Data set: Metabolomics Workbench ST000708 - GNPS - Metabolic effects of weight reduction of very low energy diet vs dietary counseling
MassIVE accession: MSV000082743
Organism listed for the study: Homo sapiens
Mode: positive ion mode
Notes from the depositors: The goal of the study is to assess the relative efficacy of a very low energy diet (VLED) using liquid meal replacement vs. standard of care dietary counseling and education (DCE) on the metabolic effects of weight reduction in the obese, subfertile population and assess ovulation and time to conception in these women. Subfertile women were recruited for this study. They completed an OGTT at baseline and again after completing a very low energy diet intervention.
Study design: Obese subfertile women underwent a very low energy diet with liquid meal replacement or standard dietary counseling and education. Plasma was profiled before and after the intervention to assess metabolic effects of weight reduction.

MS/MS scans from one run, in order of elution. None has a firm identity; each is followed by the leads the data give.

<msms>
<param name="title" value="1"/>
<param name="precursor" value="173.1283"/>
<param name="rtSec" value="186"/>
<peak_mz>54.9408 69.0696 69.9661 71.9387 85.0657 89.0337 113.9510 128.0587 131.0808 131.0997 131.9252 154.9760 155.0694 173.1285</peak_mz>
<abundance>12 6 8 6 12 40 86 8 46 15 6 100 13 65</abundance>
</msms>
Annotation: Best ion formula, uncertain: C8H17N2O2+. Some main peaks are unassigned, so the spectrum may be mixed.

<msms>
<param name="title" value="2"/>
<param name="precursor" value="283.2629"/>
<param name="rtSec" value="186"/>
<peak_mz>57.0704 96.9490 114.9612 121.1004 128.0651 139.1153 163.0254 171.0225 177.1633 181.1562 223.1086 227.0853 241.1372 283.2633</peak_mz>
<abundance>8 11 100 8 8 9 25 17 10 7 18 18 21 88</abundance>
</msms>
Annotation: Best ion formula, uncertain: C18H35O2+.

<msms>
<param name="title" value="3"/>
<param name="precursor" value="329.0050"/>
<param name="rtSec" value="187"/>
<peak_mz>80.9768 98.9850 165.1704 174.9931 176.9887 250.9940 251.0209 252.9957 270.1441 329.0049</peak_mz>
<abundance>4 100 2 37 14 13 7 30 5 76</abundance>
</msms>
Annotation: Tentative formulas, best first: C12H10O9P+ 0.73. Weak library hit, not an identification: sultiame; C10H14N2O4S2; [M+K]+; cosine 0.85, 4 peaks.

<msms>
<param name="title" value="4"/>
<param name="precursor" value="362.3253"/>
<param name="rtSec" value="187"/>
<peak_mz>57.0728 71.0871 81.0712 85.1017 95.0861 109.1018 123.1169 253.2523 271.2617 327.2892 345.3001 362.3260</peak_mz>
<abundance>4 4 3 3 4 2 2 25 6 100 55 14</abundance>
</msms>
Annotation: Probably MG 17:0, C20H40O4, as [M+NH4]+.
Peak assignments: m/z 95.0861 C7H11+; m/z 253.2523 C17H33O+; m/z 271.2617 C17H35O2+ (C3H9NO2 lost); m/z 327.2892 C20H39O3+ (H2O + NH3 lost); m/z 345.3001 C20H41O4+ (NH3 lost); m/z 362.3260 C20H44NO4+ (precursor)

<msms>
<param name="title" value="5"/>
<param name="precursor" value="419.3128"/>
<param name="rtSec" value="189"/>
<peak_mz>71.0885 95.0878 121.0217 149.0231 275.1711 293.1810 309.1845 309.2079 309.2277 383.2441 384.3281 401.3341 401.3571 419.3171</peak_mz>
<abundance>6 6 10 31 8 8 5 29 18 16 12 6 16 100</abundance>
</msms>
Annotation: Best ion formula, uncertain: C26H43O4+. This scan alone may not settle the call.

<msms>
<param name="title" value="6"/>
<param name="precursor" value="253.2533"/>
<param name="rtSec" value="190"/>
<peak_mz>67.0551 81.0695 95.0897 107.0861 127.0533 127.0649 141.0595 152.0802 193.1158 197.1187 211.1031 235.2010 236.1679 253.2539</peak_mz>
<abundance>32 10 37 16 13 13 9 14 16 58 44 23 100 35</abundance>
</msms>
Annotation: Best ion formula, uncertain: C17H33O+. This scan alone may not settle the call.

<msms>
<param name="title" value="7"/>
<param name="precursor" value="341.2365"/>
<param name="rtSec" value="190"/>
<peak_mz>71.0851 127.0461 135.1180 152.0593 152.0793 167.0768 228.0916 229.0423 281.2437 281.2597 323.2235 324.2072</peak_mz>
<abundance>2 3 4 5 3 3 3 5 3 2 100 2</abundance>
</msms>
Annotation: Probably not a sample metabolite as such: calcium adduct ion, CaC18H37O3+.

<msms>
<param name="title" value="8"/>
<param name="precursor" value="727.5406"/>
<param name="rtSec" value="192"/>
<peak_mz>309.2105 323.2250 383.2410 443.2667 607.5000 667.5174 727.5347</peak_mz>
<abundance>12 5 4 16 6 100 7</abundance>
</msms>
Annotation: Losses from the precursor: C2H4O2 to 667.5174. Tentative formulas, best first: C38H81O8P2+ 0.15. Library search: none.
